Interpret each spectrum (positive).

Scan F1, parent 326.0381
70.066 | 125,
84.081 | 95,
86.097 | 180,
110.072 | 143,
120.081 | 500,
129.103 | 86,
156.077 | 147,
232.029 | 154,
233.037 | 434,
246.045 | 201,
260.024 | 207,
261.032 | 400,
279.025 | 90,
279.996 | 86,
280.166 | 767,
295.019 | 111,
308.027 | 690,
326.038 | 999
Tentative composition C11H12N5O3S2+. Estimated probability 0.87. Elutes at 1.3 min.
Peak formulas, by exact mass: 326.038 precursor; 308.027 C11H10N5O2S2+; 295.019 C10H9N5O2S2+•; 279.996 C9H6N5O2S2+; 279.025 C10H9N5OS2+•; 261.032 C10H7N5O2S+•; 260.024 C10H6N5O2S+; 246.045 C10H8N5OS+; 233.037 C9H7N5OS+•; 232.029 C9H6N5OS+; 120.081 C8H10N+; 110.072 C5H8N3+; 70.066 C4H8N+

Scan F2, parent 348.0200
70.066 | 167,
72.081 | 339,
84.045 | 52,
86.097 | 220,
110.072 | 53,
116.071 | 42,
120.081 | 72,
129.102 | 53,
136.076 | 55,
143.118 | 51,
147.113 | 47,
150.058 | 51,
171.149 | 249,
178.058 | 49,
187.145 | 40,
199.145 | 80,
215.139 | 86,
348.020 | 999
Tentative composition C11H11N5NaO3S2+. This ion alone may not settle the call. Elutes at 1.4 min.

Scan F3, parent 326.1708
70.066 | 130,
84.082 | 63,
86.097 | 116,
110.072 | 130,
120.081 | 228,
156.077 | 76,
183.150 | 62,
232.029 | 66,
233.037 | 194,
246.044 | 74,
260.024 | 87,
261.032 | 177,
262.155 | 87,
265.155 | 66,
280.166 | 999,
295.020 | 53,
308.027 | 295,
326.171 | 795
Ion C15H24N3O5+, likely [M+H]+ of C15H23N3O5; structure open. A better scan would help confirm this. Estimated probability 0.74. Elutes at 1.4 min.
Peak formulas, by exact mass: 326.171 precursor; 280.166 C14H22N3O3+; 265.155 C14H21N2O3+; 262.155 C14H20N3O2+; 183.150 C10H19N2O+; 156.077 C6H10N3O2+; 120.081 C8H10N+; 110.072 C5H8N3+; 86.097 C5H12N+; 84.082 C5H10N+; 70.066 C4H8N+

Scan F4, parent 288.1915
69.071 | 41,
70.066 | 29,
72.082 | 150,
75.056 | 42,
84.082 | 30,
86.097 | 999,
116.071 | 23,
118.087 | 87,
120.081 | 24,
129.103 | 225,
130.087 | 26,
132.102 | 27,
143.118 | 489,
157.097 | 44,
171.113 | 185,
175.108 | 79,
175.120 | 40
Tentatively Ile-Gly-Val, CCC(C)C(N)C(=O)NCC(=O)NC(C(=O)O)C(C)C or a related isomer (C13H25N3O4, [M+H]+). Class: Polypeptides. Estimated probability 0.56. Elutes at 1.4 min.
Ranked candidates for C13H25N3O4 [M+H]+: Ile-Gly-Val, CCC(C)C(N)C(=O)NCC(=O)NC(C(=O)O)C(C)C: 0.56; Leu-Gly-Val, CC(C)CC(N)C(=O)NCC(=O)NC(C(=O)O)C(C)C: 0.06; other: 0.38
Peak formulas, by exact mass: 175.108 C7H15N2O3+; 171.113 C8H15N2O2+; 157.097 C7H13N2O2+; 143.118 C7H15N2O+; 129.103 C6H13N2O+; 118.087 C5H12NO2+; 86.097 C5H12N+; 75.056 C2H7N2O+; 72.082 C4H10N+; 69.071 C5H9+

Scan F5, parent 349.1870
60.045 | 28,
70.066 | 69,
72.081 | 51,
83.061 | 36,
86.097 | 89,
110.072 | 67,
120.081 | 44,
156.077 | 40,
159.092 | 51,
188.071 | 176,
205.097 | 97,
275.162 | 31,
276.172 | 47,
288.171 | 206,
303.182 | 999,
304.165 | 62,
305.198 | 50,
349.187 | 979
Candidate ion formulas, none certain: C17H25N4O4+ 0.72. If right, neutral C17H24N4O4, [M+H]+. If C17H25N4O4+: fragments: 305.198 C16H25N4O2+, 304.165 C16H22N3O3+, 303.182 C16H23N4O2+, 288.171 C16H22N3O2+, 276.172 C15H22N3O2+, 205.097 C11H13N2O2+, 188.071 C11H10NO2+, 159.092 C10H11N2+, 120.081 C8H10N+, 110.072 C5H8N3+, 86.097 C5H12N+, 72.081 C4H10N+, 70.066 C4H8N+. Precursor loses CH2O2 to 303.182. Elutes at 1.5 min.

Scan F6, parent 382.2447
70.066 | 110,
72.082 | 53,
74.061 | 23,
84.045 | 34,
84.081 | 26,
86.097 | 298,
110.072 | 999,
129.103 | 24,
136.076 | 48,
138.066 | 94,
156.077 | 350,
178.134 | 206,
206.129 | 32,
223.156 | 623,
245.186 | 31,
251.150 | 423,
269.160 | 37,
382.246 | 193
Tentatively CCC(C)C(NC(=O)C(Cc1cnc[nH]1)NC(=O)C(N)CC(C)C)C(=O)O or a related isomer (C18H31N5O4, [M+H]+). Class: Polypeptides. Estimated probability 0.52. Elutes at 1.5 min.
Peak formulas, by exact mass: 382.246 precursor; 251.150 C12H19N4O2+; 223.156 C11H19N4O+; 178.134 C10H16N3+; 156.077 C6H10N3O2+; 138.066 C6H8N3O+; 136.076 C8H10NO+; 110.072 C5H8N3+; 86.097 C5H12N+; 72.082 C4H10N+; 70.066 C4H8N+

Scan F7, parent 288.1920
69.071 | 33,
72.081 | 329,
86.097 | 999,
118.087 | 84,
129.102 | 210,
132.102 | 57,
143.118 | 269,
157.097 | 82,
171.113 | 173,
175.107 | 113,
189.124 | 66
Tentatively Ile-Gly-Val, CCC(C)C(N)C(=O)NCC(=O)NC(C(=O)O)C(C)C or a related isomer (C13H25N3O4, [M+H]+). Class: Polypeptides. Estimated probability 0.57. Elutes at 1.6 min.
Ranked candidates for C13H25N3O4 [M+H]+: Ile-Gly-Val, CCC(C)C(N)C(=O)NCC(=O)NC(C(=O)O)C(C)C: 0.57; Leu-Gly-Val, CC(C)CC(N)C(=O)NCC(=O)NC(C(=O)O)C(C)C: 0.06; other: 0.37
Peak formulas, by exact mass: 189.124 C8H17N2O3+; 175.107 C7H15N2O3+; 171.113 C8H15N2O2+; 157.097 C7H13N2O2+; 143.118 C7H15N2O+; 132.102 C6H14NO2+; 129.102 C6H13N2O+; 118.087 C5H12NO2+; 86.097 C5H12N+; 72.081 C4H10N+

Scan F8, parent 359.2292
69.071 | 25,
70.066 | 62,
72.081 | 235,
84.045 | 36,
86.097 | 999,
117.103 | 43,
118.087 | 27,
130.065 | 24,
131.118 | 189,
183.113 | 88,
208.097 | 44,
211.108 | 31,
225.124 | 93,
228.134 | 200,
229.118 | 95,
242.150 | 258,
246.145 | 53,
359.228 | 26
Tentatively Leu-Gln-Val, CC(C)CC(N)C(=O)NC(CCC(N)=O)C(=O)NC(C(=O)O)C(C)C or a related isomer (C16H30N4O5, [M+H]+). Estimated probability 0.52. Elutes at 1.6 min.
Ranked candidates for C16H30N4O5 [M+H]+: Leu-Gln-Val, CC(C)CC(N)C(=O)NC(CCC(N)=O)C(=O)NC(C(=O)O)C(C)C: 0.07; Val-Gln-Ile, CCC(C)C(NC(=O)C(CCC(N)=O)NC(=O)C(N)C(C)C)C(=O)O: 0.05; Val-Gln-Leu, CC(C)CC(NC(=O)C(CCC(N)=O)NC(=O)C(N)C(C)C)C(=O)O: 0.04; other: 0.84
Peak formulas, by exact mass: 359.228 precursor; 246.145 C10H20N3O4+; 242.150 C11H20N3O3+; 229.118 C10H17N2O4+; 228.134 C10H18N3O3+; 225.124 C11H17N2O3+; 183.113 C9H15N2O2+; 131.118 C6H15N2O+; 117.103 C5H13N2O+; 86.097 C5H12N+; 72.081 C4H10N+; 70.066 C4H8N+

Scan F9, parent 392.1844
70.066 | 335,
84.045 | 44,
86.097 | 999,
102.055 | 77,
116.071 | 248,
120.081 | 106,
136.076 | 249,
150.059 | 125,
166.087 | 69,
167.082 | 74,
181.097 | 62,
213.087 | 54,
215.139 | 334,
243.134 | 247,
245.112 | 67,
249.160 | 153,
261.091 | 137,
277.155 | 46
Ion C16H30N3O6S+, likely [M+H]+ of C16H29N3O6S; structure open. Estimated probability 0.86. Elutes at 1.7 min.
Ranked candidates for C16H29N3O6S [M+H]+: Ile-Glu-Met, CCC(C)C(N)C(=O)NC(CCC(=O)O)C(=O)NC(CCSC)C(=O)O: 0.47; other: 0.53
Peak formulas, by exact mass: 277.155 C15H21N2O3+; 261.091 C10H17N2O4S+; 249.160 C14H21N2O2+; 243.134 C11H19N2O4+; 215.139 C10H19N2O3+; 213.087 C9H13N2O4+; 181.097 C9H13N2O2+; 167.082 C8H11N2O2+; 166.087 C9H12NO2+; 150.059 C5H12NO2S+; 136.076 C8H10NO+; 120.081 C8H10N+; 116.071 C5H10NO2+; 102.055 C4H8NO2+; 86.097 C5H12N+; 84.045 C4H6NO+; 70.066 C4H8N+

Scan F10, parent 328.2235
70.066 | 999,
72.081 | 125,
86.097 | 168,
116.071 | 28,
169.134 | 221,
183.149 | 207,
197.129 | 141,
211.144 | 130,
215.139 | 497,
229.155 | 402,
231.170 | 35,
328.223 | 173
Tentatively CCC(C)C(NC(=O)C1CCCN1C(=O)C(N)C(C)C)C(=O)O or a related isomer (C16H29N3O4, [M+H]+). Estimated probability 0.52. Elutes at 1.8 min.
Ranked candidates for C16H29N3O4 [M+H]+: Ile-Pro-Val, CCC(C)C(N)C(=O)N1CCCC1C(=O)NC(C(=O)O)C(C)C: 0.28; Leu-Pro-Val, CC(C)CC(N)C(=O)N1CCCC1C(=O)NC(C(=O)O)C(C)C: 0.10; CCC(C)C(NC(=O)C1CCCN1C(=O)C(N)C(C)C)C(=O)O: 0.03; other: 0.59
Peak formulas, by exact mass: 328.223 precursor; 229.155 C11H21N2O3+; 215.139 C10H19N2O3+; 211.144 C11H19N2O2+; 197.129 C10H17N2O2+; 183.149 C10H19N2O+; 169.134 C9H17N2O+; 86.097 C5H12N+; 72.081 C4H10N+; 70.066 C4H8N+

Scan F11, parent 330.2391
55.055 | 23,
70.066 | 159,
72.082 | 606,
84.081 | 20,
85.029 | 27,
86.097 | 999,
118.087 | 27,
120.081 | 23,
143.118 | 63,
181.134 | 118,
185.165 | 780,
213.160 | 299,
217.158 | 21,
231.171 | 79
Ion C16H32N3O4+, likely [M+H]+ of C16H31N3O4; structure open. Estimated probability 0.99. Elutes at 1.8 min.
Ranked candidates for C16H31N3O4 [M+H]+: Leu-Val-Val, CC(C)CC(N)C(=O)NC(C(=O)NC(C(=O)O)C(C)C)C(C)C: 0.11; Ile-Val-Val, CCC(C)C(N)C(=O)NC(C(=O)NC(C(=O)O)C(C)C)C(C)C: 0.05; Val-Ile-Val, CCC(C)C(NC(=O)C(N)C(C)C)C(=O)NC(C(=O)O)C(C)C: 0.05; Val-Leu-Val, CC(C)CC(NC(=O)C(N)C(C)C)C(=O)NC(C(=O)O)C(C)C: 0.03; other: 0.76
Peak formulas, by exact mass: 231.171 C11H23N2O3+; 213.160 C11H21N2O2+; 185.165 C10H21N2O+; 181.134 C10H17N2O+; 143.118 C7H15N2O+; 86.097 C5H12N+; 72.082 C4H10N+; 70.066 C4H8N+

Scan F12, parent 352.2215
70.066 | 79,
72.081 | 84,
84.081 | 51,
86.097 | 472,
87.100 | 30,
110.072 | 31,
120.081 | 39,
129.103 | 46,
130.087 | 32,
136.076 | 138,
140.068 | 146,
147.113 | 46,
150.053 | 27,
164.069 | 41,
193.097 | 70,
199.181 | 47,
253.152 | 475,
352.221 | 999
Ion C16H31N3NaO4+, likely [M+Na]+ of C16H31N3O4; structure open. Estimated probability 0.85. Elutes at 1.8 min.
Peak formulas, by exact mass: 352.221 precursor; 253.152 C11H22N2NaO3+; 199.181 C11H23N2O+; 193.097 C10H13N2O2+; 164.069 C7H11NNaO2+; 150.053 C6H9NNaO2+; 147.113 C6H15N2O2+; 140.068 C5H11NNaO2+; 136.076 C8H10NO+; 130.087 C6H12NO2+; 129.103 C6H13N2O+; 120.081 C8H10N+; 110.072 C5H8N3+; 86.097 C5H12N+; 84.081 C5H10N+; 72.081 C4H10N+; 70.066 C4H8N+

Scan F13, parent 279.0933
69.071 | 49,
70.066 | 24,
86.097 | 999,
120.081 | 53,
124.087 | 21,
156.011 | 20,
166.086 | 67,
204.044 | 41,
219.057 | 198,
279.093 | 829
Candidate ion formulas, none certain: C8H15N4O7+ 0.09. Low-mass fragments fit 120.081 C8H10N+, 86.097 C5H12N+. Often a marker: 86.097 (leucine or isoleucine immonium); isomers are possible. Elutes at 2.0 min.

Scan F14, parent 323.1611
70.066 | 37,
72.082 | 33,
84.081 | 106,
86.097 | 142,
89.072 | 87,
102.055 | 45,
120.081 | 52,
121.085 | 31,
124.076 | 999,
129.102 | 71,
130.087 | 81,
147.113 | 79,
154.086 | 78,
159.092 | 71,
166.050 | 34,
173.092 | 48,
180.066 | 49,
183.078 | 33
Candidate ion formulas, none certain: C16H23N2O5+ 0.77. If right, neutral C16H22N2O5, [M+H]+. If C16H23N2O5+: fragment formulas: 180.066 C9H10NO3+, 173.092 C7H13N2O3+, 159.092 C10H11N2+, 154.086 C8H12NO2+, 147.113 C6H15N2O2+, 130.087 C6H12NO2+, 129.102 C6H13N2O+, 124.076 C7H10NO+, 120.081 C8H10N+, 102.055 C4H8NO2+, 89.072 C3H9N2O+, 86.097 C5H12N+, 84.081 C5H10N+. Elutes at 2.0 min.

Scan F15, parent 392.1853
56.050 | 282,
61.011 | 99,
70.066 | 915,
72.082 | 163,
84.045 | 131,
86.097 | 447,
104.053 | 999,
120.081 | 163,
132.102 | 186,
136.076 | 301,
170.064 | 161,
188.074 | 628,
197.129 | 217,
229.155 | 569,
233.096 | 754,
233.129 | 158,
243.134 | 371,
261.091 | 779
Tentatively Met-Glu-Leu, CSCCC(N)C(=O)NC(CCC(=O)O)C(=O)NC(CC(C)C)C(=O)O or a related isomer (C16H29N3O6S, [M+H]+). Estimated probability 0.51. Elutes at 2.1 min.
Ranked candidates for C16H29N3O6S [M+H]+: Met-Glu-Leu, CSCCC(N)C(=O)NC(CCC(=O)O)C(=O)NC(CC(C)C)C(=O)O: 0.08; Met-Glu-Ile, CCC(C)C(NC(=O)C(CCC(=O)O)NC(=O)C(N)CCSC)C(=O)O: 0.06; other: 0.86
Peak formulas, by exact mass: 261.091 C10H17N2O4S+; 243.134 C11H19N2O4+; 233.129 C13H17N2O2+; 233.096 C9H17N2O3S+; 229.155 C11H21N2O3+; 197.129 C10H17N2O2+; 188.074 C8H14NO2S+; 170.064 C8H12NOS+; 136.076 C8H10NO+; 132.102 C6H14NO2+; 120.081 C8H10N+; 104.053 C4H10NS+; 86.097 C5H12N+; 84.045 C4H6NO+; 72.082 C4H10N+; 70.066 C4H8N+; 61.011 C2H5S+; 56.050 C3H6N+

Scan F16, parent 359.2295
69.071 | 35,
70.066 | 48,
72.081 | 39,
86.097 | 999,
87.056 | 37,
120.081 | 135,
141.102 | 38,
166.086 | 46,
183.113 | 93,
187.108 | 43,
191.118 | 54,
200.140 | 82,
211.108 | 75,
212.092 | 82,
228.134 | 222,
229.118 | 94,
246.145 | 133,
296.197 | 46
Tentatively Leu-Asn-Ile, CCC(C)C(NC(=O)C(CC(N)=O)NC(=O)C(N)CC(C)C)C(=O)O or a related isomer (C16H30N4O5, [M+H]+). Estimated probability 0.52. Elutes at 2.1 min.
Ranked candidates for C16H30N4O5 [M+H]+: Leu-Asn-Ile, CCC(C)C(NC(=O)C(CC(N)=O)NC(=O)C(N)CC(C)C)C(=O)O: 0.17; Ile-Asn-Ile, CCC(C)C(N)C(=O)NC(CC(N)=O)C(=O)NC(C(=O)O)C(C)CC: 0.12; Ile-Asn-Leu, CCC(C)C(N)C(=O)NC(CC(N)=O)C(=O)NC(CC(C)C)C(=O)O: 0.07; Leu-Asn-Leu, CC(C)CC(N)C(=O)NC(CC(N)=O)C(=O)NC(CC(C)C)C(=O)O: 0.06; other: 0.58
Peak formulas, by exact mass: 296.197 C15H26N3O3+; 246.145 C10H20N3O4+; 229.118 C10H17N2O4+; 228.134 C10H18N3O3+; 212.092 C10H14NO4+; 211.108 C10H15N2O3+; 200.140 C9H18N3O2+; 191.118 C11H15N2O+; 187.108 C8H15N2O3+; 183.113 C9H15N2O2+; 166.086 C9H12NO2+; 120.081 C8H10N+; 86.097 C5H12N+; 70.066 C4H8N+

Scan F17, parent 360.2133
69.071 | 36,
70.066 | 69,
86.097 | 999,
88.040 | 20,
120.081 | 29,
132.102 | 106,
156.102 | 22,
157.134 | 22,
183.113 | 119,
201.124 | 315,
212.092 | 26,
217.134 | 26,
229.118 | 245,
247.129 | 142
Tentatively Leu-Asp-Ile, CCC(C)C(NC(=O)C(CC(=O)O)NC(=O)C(N)CC(C)C)C(=O)O or a related isomer (C16H29N3O6, [M+H]+). Estimated probability 0.51. Elutes at 2.1 min.
Ranked candidates for C16H29N3O6 [M+H]+: Ile-Asp-Ile, CCC(C)C(N)C(=O)NC(CC(=O)O)C(=O)NC(C(=O)O)C(C)CC: 0.13; Leu-Asp-Ile, CCC(C)C(NC(=O)C(CC(=O)O)NC(=O)C(N)CC(C)C)C(=O)O: 0.08; Ile-Asp-Leu, CCC(C)C(N)C(=O)NC(CC(=O)O)C(=O)NC(CC(C)C)C(=O)O: 0.06; Leu-Asp-Leu, CC(C)CC(N)C(=O)NC(CC(=O)O)C(=O)NC(CC(C)C)C(=O)O: 0.06; other: 0.67
Peak formulas, by exact mass: 247.129 C10H19N2O5+; 229.118 C10H17N2O4+; 201.124 C9H17N2O3+; 183.113 C9H15N2O2+; 132.102 C6H14NO2+; 86.097 C5H12N+; 70.066 C4H8N+

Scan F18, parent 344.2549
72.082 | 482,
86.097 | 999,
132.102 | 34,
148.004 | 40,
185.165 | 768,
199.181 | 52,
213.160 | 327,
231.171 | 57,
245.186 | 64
Tentatively Val-Leu-Ile, CCC(C)C(NC(=O)C(CC(C)C)NC(=O)C(N)C(C)C)C(=O)O or a related isomer (C17H33N3O4, [M+H]+). Class: Polypeptides. Estimated probability 0.52. Elutes at 2.3 min.
Ranked candidates for C17H33N3O4 [M+H]+: Val-Ile-Ile, CCC(C)C(NC(=O)C(NC(=O)C(N)C(C)C)C(C)CC)C(=O)O: 0.06; Val-Ile-Leu, CCC(C)C(NC(=O)C(N)C(C)C)C(=O)NC(CC(C)C)C(=O)O: 0.04; Val-Leu-Ile, CCC(C)C(NC(=O)C(CC(C)C)NC(=O)C(N)C(C)C)C(=O)O: 0.03; other: 0.87
Peak formulas, by exact mass: 245.186 C12H25N2O3+; 231.171 C11H23N2O3+; 213.160 C11H21N2O2+; 199.181 C11H23N2O+; 185.165 C10H21N2O+; 86.097 C5H12N+; 72.082 C4H10N+

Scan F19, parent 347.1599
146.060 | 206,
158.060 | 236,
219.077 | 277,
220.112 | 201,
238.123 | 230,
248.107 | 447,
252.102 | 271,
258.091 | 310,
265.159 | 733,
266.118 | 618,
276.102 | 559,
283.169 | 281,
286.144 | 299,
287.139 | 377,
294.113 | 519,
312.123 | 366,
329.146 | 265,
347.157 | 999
Precursor loses H2O + NH3 to 312.123, C2H4O2 to 287.139. Elutes at 2.3 min.

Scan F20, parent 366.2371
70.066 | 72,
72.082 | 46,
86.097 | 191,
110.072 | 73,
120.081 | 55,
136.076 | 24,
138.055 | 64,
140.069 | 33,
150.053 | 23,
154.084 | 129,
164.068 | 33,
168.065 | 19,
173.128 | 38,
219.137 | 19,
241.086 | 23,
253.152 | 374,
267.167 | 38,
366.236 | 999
Ion C17H33N3NaO4+, likely [M+Na]+ of C17H33N3O4; structure open. Estimated probability 0.72. Elutes at 2.3 min.
Peak formulas, by exact mass: 366.236 precursor; 267.167 C12H24N2NaO3+; 253.152 C11H22N2NaO3+; 219.137 C14H19O2+; 173.128 C8H17N2O2+; 168.065 C8H10NO3+; 164.068 C7H11NNaO2+; 154.084 C6H13NNaO2+; 150.053 C6H9NNaO2+; 140.069 C5H11NNaO2+; 138.055 C7H8NO2+; 136.076 C8H10NO+; 120.081 C8H10N+; 110.072 C5H8N3+; 86.097 C5H12N+; 72.082 C4H10N+; 70.066 C4H8N+

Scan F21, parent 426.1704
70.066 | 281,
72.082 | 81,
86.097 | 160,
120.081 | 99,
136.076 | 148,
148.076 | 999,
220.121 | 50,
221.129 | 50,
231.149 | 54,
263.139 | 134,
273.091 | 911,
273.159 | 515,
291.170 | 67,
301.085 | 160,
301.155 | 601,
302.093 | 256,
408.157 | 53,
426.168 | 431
Candidate ion formulas, none certain: C19H28N3O6S+ 0.28. Low-mass fragments fit 136.076 C8H10NO+, 120.081 C8H10N+, 86.097 C5H12N+, 72.082 C4H10N+, 70.066 C4H8N+. Often a marker: 86.097 (leucine or isoleucine immonium), 70.066 (proline immonium); isomers are possible. Elutes at 2.4 min.

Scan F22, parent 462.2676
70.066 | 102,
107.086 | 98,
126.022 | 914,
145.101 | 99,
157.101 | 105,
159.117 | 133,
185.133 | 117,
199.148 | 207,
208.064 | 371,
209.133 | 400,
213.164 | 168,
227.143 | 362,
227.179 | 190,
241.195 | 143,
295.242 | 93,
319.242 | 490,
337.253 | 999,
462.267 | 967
Tentative composition C26H40NO4S+. Estimated probability 0.64. Elutes at 2.7 min.
Peak formulas, by exact mass: 462.267 precursor; 337.253 C24H33O+; 319.242 C24H31+; 295.242 C22H31+; 241.195 C18H25+; 227.143 C16H19O+; 213.164 C16H21+; 209.133 C16H17+; 208.064 C7H14NO4S+; 199.148 C15H19+; 185.133 C14H17+; 159.117 C12H15+; 157.101 C12H13+; 145.101 C11H13+; 126.022 C2H8NO3S+; 107.086 C8H11+; 70.066 C4H8N+

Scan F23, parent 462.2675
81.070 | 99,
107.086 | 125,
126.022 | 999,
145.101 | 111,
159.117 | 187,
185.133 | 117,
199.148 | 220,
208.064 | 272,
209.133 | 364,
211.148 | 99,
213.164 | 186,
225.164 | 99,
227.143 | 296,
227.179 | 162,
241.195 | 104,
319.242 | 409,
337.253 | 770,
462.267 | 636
Tentative composition C26H40NO4S+. Estimated probability 0.64. Elutes at 2.9 min.
Peak formulas, by exact mass: 462.267 precursor; 337.253 C24H33O+; 319.242 C24H31+; 241.195 C18H25+; 227.143 C16H19O+; 225.164 C17H21+; 213.164 C16H21+; 211.148 C16H19+; 209.133 C16H17+; 208.064 C7H14NO4S+; 199.148 C15H19+; 185.133 C14H17+; 159.117 C12H15+; 145.101 C11H13+; 126.022 C2H8NO3S+; 107.086 C8H11+; 81.070 C6H9+

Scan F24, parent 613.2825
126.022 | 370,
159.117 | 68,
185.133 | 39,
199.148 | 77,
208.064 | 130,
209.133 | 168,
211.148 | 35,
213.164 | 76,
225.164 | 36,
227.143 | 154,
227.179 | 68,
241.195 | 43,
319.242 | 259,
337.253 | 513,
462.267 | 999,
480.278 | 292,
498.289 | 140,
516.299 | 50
The ion is C26H49N2O10S2+. Class: Steroids and steroid derivatives. Estimated probability 0.97. Elutes at 3.1 min.
Peak formulas, by exact mass: 516.299 C26H46NO7S+; 241.195 C18H25+; 227.143 C16H19O+; 213.164 C16H21+; 208.064 C7H14NO4S+; 199.148 C15H19+; 159.117 C12H15+; 126.022 C2H8NO3S+

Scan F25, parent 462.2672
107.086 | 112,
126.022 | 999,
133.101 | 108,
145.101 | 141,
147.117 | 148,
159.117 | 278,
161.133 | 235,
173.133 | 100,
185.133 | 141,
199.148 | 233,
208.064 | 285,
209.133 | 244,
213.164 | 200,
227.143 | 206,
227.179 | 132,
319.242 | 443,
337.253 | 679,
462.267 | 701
Tentative composition C26H40NO4S+. May be an in-source fragment. Estimated probability 0.64. Elutes at 3.2 min.
Peak formulas, by exact mass: 462.267 precursor; 337.253 C24H33O+; 319.242 C24H31+; 227.143 C16H19O+; 213.164 C16H21+; 209.133 C16H17+; 208.064 C7H14NO4S+; 199.148 C15H19+; 185.133 C14H17+; 173.133 C13H17+; 161.133 C12H17+; 159.117 C12H15+; 147.117 C11H15+; 145.101 C11H13+; 133.101 C10H13+; 126.022 C2H8NO3S+; 107.086 C8H11+

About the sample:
Species: Mus musculus
Acquired on: Q Exactive
Material: feces
Dose: 0.3 uM
Genotype: ApoE knockout
Treatment: spike-in Phe-CDCA
Title: ApoE KO additional experiments with bile acids
MassIVE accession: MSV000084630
